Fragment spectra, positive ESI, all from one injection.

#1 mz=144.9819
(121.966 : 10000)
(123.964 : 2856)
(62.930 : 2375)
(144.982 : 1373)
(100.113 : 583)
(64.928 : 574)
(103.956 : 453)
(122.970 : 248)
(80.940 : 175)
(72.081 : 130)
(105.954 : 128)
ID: Reads as inorganic or metal-containing ion. Estimated probability 0.80. RT 11.9 min.

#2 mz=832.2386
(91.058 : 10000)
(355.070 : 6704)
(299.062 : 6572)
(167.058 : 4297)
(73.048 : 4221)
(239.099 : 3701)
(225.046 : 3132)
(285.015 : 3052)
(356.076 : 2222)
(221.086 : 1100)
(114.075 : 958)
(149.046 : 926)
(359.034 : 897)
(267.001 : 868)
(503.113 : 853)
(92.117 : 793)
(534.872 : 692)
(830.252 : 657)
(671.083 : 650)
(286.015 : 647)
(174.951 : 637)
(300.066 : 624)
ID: Reads as siloxane background ion. Estimated probability 0.95. RT 11.9 min.

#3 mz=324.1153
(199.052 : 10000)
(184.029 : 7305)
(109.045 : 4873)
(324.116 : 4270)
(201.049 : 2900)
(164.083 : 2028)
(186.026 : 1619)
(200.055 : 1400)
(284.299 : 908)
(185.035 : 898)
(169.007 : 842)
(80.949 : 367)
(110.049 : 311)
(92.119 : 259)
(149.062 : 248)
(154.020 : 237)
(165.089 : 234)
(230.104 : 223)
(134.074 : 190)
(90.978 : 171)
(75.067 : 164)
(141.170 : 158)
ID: Likely 25C-NBF, COc1cc(CCNCc2ccccc2F)c(OC)cc1Cl (C17H19ClFNO2, [M+H]+). Class: Benzene and substituted derivatives. Estimated probability 0.74. RT 11.9 min.
Structure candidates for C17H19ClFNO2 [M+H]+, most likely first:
25C-NBF, COc1cc(CCNCc2ccccc2F)c(OC)cc1Cl (0.74)
none of these (0.26)

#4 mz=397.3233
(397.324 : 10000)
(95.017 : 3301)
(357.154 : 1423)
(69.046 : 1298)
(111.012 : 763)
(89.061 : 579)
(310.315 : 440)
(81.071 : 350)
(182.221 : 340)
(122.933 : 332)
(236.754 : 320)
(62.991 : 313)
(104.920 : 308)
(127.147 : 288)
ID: By mass alone: 89.061 C4H9O2+, 81.071 C6H9+, 69.046 C3H5N2+. Often a marker: 89.061 (polyethylene glycol unit); isomers are possible. No confident formula. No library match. RT 11.9 min.

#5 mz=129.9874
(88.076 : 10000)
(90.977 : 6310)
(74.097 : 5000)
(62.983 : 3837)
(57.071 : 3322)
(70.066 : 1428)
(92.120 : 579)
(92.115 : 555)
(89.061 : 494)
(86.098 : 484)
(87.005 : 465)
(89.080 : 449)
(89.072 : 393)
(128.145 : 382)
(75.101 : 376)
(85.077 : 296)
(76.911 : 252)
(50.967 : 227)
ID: No confident formula. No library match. RT 11.9 min.

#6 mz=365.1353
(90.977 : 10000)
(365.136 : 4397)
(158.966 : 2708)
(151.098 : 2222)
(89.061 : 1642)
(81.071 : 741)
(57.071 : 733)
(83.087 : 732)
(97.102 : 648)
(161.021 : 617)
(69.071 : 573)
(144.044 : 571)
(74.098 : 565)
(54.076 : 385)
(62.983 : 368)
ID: By mass alone: 89.061 C4H9O2+, 81.071 C6H9+, 57.071 C4H9+. Often a marker: 89.061 (polyethylene glycol unit); isomers are possible. No confident formula. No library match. RT 11.9 min.

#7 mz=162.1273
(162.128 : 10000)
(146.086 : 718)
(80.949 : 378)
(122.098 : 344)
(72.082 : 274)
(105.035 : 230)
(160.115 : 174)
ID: By mass alone: 122.098 C8H12N+, 72.082 C4H10N+. No confident formula. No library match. RT 11.9 min.

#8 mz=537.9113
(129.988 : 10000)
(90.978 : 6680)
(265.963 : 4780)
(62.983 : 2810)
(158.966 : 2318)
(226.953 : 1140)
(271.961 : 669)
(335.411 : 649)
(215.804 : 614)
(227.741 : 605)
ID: Reads as inorganic or metal-containing ion. Estimated probability 0.80. RT 11.9 min.

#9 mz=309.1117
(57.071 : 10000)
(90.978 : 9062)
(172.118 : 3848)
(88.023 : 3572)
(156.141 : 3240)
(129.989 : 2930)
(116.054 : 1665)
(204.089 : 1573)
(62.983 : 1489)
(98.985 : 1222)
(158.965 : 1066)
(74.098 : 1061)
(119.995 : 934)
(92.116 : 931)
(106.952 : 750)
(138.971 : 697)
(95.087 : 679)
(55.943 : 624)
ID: By mass alone: 95.087 C7H11+, 74.098 C4H12N+, 57.071 C4H9+. No confident formula. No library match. RT 12.0 min.

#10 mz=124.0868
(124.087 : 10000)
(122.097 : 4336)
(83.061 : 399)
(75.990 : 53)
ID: Ion formula C6H10N3+; adduct and structure open. A better scan would help confirm this. RT 12.0 min.

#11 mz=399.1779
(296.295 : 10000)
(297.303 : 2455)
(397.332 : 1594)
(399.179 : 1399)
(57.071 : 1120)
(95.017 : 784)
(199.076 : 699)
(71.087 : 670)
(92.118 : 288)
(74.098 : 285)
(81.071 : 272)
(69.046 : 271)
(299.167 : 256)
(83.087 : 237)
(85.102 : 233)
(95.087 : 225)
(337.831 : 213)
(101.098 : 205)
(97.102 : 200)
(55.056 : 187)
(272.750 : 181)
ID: By mass alone: 71.087 C5H11+, 57.071 C4H9+. No confident formula. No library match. RT 12.0 min.

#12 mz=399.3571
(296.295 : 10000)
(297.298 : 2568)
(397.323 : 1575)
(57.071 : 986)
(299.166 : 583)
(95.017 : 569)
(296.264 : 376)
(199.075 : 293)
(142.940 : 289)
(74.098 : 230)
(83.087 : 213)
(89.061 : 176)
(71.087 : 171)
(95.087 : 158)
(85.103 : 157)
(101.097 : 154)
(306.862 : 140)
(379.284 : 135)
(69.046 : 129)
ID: [M+H]+ of C23H46N2O3; a weak lead is pendecamaine, CCCCCCCCCCCCCCCC(=O)NCCC[N+](C)(C)CC(=O)[O-] or something close to it. Estimated probability 0.68. RT 12.0 min.
Structure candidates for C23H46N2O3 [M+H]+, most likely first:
pendecamaine, CCCCCCCCCCCCCCCC(=O)NCCC[N+](C)(C)CC(=O)[O-] (0.68)
none of these (0.32)

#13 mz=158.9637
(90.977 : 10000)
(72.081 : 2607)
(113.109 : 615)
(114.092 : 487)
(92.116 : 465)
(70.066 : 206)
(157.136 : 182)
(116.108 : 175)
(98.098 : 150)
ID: No confident formula. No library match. RT 12.0 min.

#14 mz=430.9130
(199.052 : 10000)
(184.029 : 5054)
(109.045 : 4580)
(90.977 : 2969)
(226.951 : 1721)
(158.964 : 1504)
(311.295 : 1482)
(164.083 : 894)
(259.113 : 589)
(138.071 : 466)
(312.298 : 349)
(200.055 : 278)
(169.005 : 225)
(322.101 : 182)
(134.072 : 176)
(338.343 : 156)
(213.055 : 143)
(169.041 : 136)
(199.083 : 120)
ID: Likely salt cluster ion: C6H6O12Na7+. A better scan would help confirm this. Estimated probability 0.83. RT 12.0 min.

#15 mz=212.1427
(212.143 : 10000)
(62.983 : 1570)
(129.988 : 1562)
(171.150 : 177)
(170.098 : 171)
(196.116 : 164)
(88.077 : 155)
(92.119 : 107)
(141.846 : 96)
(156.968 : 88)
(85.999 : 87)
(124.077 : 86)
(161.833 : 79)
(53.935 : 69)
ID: No confident formula. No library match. RT 12.0 min.

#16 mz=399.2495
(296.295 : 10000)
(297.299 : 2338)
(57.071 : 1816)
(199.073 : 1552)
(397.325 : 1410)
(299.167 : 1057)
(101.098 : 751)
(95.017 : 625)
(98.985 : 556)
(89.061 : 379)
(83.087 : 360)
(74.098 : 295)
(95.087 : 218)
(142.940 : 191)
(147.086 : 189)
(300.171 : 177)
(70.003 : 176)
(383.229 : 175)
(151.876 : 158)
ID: Ion formula C18H40O7P+; adduct and structure open. RT 12.0 min.

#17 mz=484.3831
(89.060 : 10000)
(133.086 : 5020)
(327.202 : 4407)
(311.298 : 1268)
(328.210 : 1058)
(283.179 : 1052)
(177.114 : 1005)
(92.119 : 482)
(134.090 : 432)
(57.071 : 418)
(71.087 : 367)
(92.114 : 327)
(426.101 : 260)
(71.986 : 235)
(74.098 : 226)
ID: C24H54NO8+; most likely C24H50O8 as [M+NH4]+. No structure assigned. Estimated probability 0.81. RT 12.0 min.
Structure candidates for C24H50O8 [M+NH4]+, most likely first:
CCCCCCCCC(C)OCCOCCOCCOCCOCCOCCOCCO (in silico) (0.07)
CCCCCCCCCCOCCOCCOCCOCCOCCOCCOCCO (0.05)
CCCCCCC(CCC)OCCOCCOCCOCCOCCOCCOCCO (0.05)
CCCCCC(CCCC)OCCOCCOCCOCCOCCOCCOCCO (0.04)
CCCCCCCC(CC)OCCOCCOCCOCCOCCOCCOCCO (in silico) (0.03)
none of these (0.76)

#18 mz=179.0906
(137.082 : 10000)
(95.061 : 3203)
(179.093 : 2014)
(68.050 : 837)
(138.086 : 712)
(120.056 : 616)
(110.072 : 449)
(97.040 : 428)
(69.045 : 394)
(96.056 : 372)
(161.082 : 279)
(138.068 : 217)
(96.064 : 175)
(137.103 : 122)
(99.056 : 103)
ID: By mass alone: 95.061 C5H7N2+, 68.050 C4H6N+. No confident formula. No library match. RT 12.0 min.

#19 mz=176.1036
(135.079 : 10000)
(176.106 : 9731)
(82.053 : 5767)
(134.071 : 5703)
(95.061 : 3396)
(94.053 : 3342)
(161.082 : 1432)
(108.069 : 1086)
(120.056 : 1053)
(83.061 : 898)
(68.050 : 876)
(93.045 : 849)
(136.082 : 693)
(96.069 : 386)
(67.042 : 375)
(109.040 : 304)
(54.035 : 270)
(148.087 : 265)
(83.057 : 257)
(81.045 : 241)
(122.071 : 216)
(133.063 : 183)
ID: By mass alone: 83.061 C4H7N2+, 68.050 C4H6N+. No confident formula. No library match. RT 12.0 min.

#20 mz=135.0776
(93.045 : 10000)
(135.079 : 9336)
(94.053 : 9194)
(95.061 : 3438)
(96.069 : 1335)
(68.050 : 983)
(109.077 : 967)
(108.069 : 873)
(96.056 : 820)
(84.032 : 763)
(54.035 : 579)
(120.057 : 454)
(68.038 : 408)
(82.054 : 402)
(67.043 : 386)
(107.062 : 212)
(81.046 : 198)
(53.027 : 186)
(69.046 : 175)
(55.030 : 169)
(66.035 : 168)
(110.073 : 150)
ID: By mass alone: 68.050 C4H6N+. No confident formula. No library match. RT 12.0 min.

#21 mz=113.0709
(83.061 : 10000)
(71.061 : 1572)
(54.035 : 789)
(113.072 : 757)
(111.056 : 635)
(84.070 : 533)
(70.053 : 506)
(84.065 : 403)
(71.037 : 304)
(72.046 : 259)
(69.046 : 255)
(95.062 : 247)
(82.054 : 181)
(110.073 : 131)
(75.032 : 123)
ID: Losses from the precursor: CH2O to 83.061, C2H2O to 71.061. C5H9N2O+; most likely C5H8N2O as [M+H]+. No structure assigned. Estimated probability 0.89. RT 12.0 min.

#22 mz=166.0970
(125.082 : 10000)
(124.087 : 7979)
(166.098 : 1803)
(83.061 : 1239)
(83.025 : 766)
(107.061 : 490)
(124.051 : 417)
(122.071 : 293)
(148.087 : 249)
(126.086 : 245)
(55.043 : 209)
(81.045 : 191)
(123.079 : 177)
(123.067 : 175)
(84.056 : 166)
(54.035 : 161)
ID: Losses from the precursor: C2H2O to 124.087. C8H12N3O+; most likely C8H11N3O as [M+H]+. No structure assigned. RT 12.0 min.

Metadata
Species named by the depositors: Law enforcement seizures, Powder
Extract: methanol
Material: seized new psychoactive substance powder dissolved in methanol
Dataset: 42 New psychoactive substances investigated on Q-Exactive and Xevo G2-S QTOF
